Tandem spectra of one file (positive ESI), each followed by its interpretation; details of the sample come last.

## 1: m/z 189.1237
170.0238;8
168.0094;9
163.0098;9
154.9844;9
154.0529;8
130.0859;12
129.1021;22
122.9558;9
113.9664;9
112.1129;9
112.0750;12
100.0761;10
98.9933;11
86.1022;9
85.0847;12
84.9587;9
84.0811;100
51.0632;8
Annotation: [M+H]+ of C8H16N2O3; best candidate, uncertain: N-alpha-acetyllysine, CC(=O)NC(CCCCN)C(=O)O. It comes off at 34 s.
Ranked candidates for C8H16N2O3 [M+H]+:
N-alpha-acetyllysine, CC(=O)NC(CCCCN)C(=O)O (58%)
none of these (42%)
Assigned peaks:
130.0859: C6H12NO2+ (loss of C2H5NO)
129.1021: C6H13N2O+ (loss of C2H4O2)
112.1129: C7H14N+ (loss of CH3NO3)
112.0750: C6H10NO+ (loss of C2H7NO2)
100.0761: C5H10NO+ (loss of C3H7NO2)
84.0811: C5H10N+

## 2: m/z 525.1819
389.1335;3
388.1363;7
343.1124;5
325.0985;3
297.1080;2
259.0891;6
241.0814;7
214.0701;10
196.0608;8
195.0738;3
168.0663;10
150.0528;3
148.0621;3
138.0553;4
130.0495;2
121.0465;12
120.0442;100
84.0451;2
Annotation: [M+H]+ of C22H28N4O11; best candidate, uncertain: Nc1ccc(C(=O)NC(CCC(=O)NC(CCC(=O)NC(CCC(=O)O)C(=O)O)C(=O)O)C(=O)O)cc1. Class: Carboxylic acids and derivatives. It comes off at 39 s.
Ranked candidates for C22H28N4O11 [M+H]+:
Nc1ccc(C(=O)NC(CCC(=O)NC(CCC(=O)NC(CCC(=O)O)C(=O)O)C(=O)O)C(=O)O)cc1 (66%)
none of these (34%)
Assigned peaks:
343.1124: C14H19N2O8+
259.0891: C5H15N4O8+
241.0814: C10H13N2O5+
214.0701: C9H12NO5+
196.0608: C9H10NO4+
168.0663: C8H10NO3+
120.0442: C7H6NO+

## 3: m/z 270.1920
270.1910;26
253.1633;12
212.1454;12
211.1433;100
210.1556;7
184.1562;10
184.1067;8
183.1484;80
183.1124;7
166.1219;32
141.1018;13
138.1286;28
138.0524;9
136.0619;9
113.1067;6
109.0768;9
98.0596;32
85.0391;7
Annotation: [M+H]+ of C12H23N5O2; a weak lead is cyclo(L-Leu-Arg), CC(C)CC1NC(=O)C(CCCNC(=N)N)NC1=O or something close to it. It comes off at 54 s.
Ranked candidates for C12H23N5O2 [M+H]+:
cyclo(L-Leu-Arg), CC(C)CC1NC(=O)C(CCCNC(=N)N)NC1=O (44%)
CCC(C)C1NC(=O)C(CCCNC(=N)N)NC1=O (in silico) (7%)
none of these (49%)
Assigned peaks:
270.1910: C12H24N5O2+ precursor
211.1433: C11H19N2O2+ (loss of CH5N3)
184.1562: C8H18N5+ (loss of C4H6O2)
184.1067: C8H14N3O2+ (loss of C4H10N2)
183.1484: C10H19N2O+ (loss of C2H5N3O)
183.1124: C9H15N2O2+ (loss of C3H9N3)
166.1219: C10H16NO+
141.1018: C7H13N2O+
136.0619: C5H6N5+
113.1067: C6H13N2+
109.0768: C6H9N2+
98.0596: C5H8NO+
85.0391: C3H5N2O+

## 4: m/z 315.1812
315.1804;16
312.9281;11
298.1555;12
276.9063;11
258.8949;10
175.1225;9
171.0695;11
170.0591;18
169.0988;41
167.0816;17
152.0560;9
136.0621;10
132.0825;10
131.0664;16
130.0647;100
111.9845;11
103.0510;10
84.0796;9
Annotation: Tentative composition C17H23N4O2+. It comes off at 55 s.
Assigned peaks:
315.1804: C17H23N4O2+ precursor
298.1555: C17H20N3O2+ (loss of NH3)
175.1225: C11H15N2+
170.0591: C11H8NO+
167.0816: C8H11N2O2+
136.0621: C7H8N2O+•
130.0647: C9H8N+
103.0510: C3H7N2O2+

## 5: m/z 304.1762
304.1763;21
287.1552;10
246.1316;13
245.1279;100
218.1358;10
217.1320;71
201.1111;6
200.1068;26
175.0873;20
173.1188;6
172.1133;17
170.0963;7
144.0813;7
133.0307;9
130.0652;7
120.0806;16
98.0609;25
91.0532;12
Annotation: Likely N=C(N)NCCCC1NC(=O)C(Cc2ccccc2)NC1=O or a close isomer (C15H21N5O2, [M+H]+). It comes off at 66 s.
Ranked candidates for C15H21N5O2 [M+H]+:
N=C(N)NCCCC1NC(=O)C(Cc2ccccc2)NC1=O (77%)
none of these (23%)
Assigned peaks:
304.1763: C15H22N5O2+ precursor
245.1279: C14H17N2O2+ (loss of CH5N3)
200.1068: C13H14NO+
175.0873: C10H11N2O+
170.0963: C12H12N+
144.0813: C10H10N+
130.0652: C9H8N+
120.0806: C8H10N+
98.0609: C5H8NO+
91.0532: C7H7+

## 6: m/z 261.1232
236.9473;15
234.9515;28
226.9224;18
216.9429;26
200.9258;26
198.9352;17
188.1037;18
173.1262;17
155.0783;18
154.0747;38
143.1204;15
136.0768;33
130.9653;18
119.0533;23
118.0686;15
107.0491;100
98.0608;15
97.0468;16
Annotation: [M+H]+ of C14H16N2O3; a weak lead is cyclo(tyrosyl-prolyl), O=C1NC(Cc2ccc(O)cc2)C(=O)N2CCCC12 or something close to it. Much of the strong signal is not assigned to this ion. It comes off at 101 s.

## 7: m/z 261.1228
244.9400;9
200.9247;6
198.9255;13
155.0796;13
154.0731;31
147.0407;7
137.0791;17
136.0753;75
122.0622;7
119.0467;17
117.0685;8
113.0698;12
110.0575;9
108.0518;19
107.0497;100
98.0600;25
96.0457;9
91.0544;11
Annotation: [M+H]+ of C14H16N2O3; a weak lead is cyclo(tyrosyl-prolyl), O=C1NC(Cc2ccc(O)cc2)C(=O)N2CCCC12 or something close to it. This scan alone may not settle the call. It comes off at 114 s.
Ranked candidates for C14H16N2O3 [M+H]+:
cyclo(tyrosyl-prolyl), O=C1NC(Cc2ccc(O)cc2)C(=O)N2CCCC12 (25%)
none of these (75%)
Assigned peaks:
154.0731: C7H10N2O2+•
136.0753: C8H10NO+
113.0698: C5H9N2O+
107.0497: C7H7O+
98.0600: C5H8NO+
91.0544: C7H7+

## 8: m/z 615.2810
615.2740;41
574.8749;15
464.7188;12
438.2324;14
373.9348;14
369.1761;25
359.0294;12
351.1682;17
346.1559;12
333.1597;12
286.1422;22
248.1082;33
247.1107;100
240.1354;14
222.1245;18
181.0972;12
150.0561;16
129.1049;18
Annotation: C26H43N6O9S+; most likely C26H42N6O9S as [M+H]+. No structure assigned. This scan alone may not settle the call. It comes off at 120 s.
Ranked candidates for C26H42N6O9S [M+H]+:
CSCCC(NC(=O)C1CCCN1C(=O)C(CCC(=O)O)NC(=O)C(CCCCN)NC(=O)C1CCC(=O)N1)C(=O)O (in silico) (17%)
none of these (83%)
Assigned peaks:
615.2740: C26H43N6O9S+ precursor
369.1761: C16H25N4O6+
359.0294: C11H11N4O8S+
351.1682: C13H27N4O5S+
181.0972: C9H13N2O2+

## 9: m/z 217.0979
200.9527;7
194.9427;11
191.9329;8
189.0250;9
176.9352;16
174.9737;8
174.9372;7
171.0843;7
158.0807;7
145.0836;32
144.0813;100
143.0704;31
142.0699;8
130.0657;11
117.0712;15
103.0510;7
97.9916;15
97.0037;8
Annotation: Tentative composition C12H13N2O2+. It comes off at 127 s.

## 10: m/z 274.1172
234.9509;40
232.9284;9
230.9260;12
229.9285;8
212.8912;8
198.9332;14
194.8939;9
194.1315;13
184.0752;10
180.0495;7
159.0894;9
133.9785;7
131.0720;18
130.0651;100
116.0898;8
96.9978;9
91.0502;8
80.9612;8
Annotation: Tentative composition C14H16N3O3+. This scan alone may not settle the call. It comes off at 129 s.
Assigned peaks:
184.0752: C12H10NO+ (loss of C2H6N2O2)
131.0720: C9H9N+•
130.0651: C9H8N+
91.0502: C2H7N2O2+

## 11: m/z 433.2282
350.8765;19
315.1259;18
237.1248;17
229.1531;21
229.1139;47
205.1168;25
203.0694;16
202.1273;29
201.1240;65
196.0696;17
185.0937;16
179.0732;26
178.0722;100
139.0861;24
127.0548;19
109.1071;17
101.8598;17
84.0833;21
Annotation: By mass alone: 127.0548 C10H7+. It comes off at 140 s.

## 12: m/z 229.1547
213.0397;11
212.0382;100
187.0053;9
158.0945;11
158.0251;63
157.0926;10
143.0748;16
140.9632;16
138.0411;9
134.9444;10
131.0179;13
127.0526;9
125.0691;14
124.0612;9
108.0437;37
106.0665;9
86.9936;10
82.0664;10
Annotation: Tentative composition C11H21N2O3+. This scan alone may not settle the call. Much of the strong signal is not assigned to this ion. It comes off at 147 s.

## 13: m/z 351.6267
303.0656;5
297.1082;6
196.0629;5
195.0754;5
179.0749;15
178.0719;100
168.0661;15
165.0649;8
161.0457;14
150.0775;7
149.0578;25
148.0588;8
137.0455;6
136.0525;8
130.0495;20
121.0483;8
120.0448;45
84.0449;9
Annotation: By mass alone: 130.0495 C5H8NO3+, 84.0449 C4H6NO+. It comes off at 152 s.

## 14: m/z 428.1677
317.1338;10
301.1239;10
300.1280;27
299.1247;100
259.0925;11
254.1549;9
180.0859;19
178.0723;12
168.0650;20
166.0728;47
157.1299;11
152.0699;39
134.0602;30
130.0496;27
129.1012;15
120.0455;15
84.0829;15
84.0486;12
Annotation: Tentative composition C19H22N7O5+. It comes off at 159 s.
Ranked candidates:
Tetrahydrofolic acid, Nc1nc2c(c(=O)[nH]1)NC(CNc1ccc(C(=O)NC(CCC(=O)O)C(=O)O)cc1)CN2 as [M+H-H2O]+ (30%)
NC1=NC2N=CC(CNc3ccc(C(=O)NC(CCC=O)C(=O)O)cc3)=NC2C(=O)N1 as [M+H]+ (4%)
none of these (66%)
Assigned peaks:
317.1338: C14H17N6O3+
301.1239: C10H17N6O5+
299.1247: C14H15N6O2+
259.0925: C11H11N6O2+
180.0859: C6H14NO5+
178.0723: C7H8N5O+
168.0650: C8H10NO3+
166.0728: C6H8N5O+
152.0699: C8H10NO2+
134.0602: C8H8NO+
130.0496: C5H8NO3+
129.1012: C6H13N2O+

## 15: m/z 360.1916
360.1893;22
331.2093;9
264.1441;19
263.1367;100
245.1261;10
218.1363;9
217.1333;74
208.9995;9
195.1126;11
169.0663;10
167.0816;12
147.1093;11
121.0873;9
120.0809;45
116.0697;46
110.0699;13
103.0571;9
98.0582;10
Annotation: Tentative composition C19H26N3O4+. It comes off at 172 s.
Ranked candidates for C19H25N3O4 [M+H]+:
Phe-Pro-Pro, NC(Cc1ccccc1)C(=O)N1CCCC1C(=O)N1CCCC1C(=O)O (28%)
Pro-Phe-Pro, O=C(NC(Cc1ccccc1)C(=O)N1CCCC1C(=O)O)C1CCCN1 (14%)
Pro-Pro-Phe, O=C(O)C(Cc1ccccc1)NC(=O)C1CCCN1C(=O)C1CCCN1 (6%)
none of these (52%)
Assigned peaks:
360.1893: C19H26N3O4+ precursor
217.1333: C13H17N2O+
195.1126: C10H15N2O2+
167.0816: C8H11N2O2+
120.0809: C8H10N+
116.0697: C5H10NO2+

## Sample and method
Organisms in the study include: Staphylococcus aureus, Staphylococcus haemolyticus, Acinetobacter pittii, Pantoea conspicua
Acquired on: maXis
Study design: Bacterial isolates from the International Space Station were extracted with 50% methanol and profiled by C18 LC-MS/MS in positive mode. The study pairs metabolomic data with metagenomes of each isolate. Runs include isolate samples, solvent and resuspension buffer blanks.
Preparation in this study: 50% MeOH extraction of bacterial isolates; C18 reversed-phase UHPLC, Bruker maXis Impact QTOF, positive mode LC-MS/MS, 5 uL injection.
This injection: method: C18 reversed phase, positive mode, maXis Impact; extract: 50% methanol
Dataset: Metabolome vs Metagenome Project
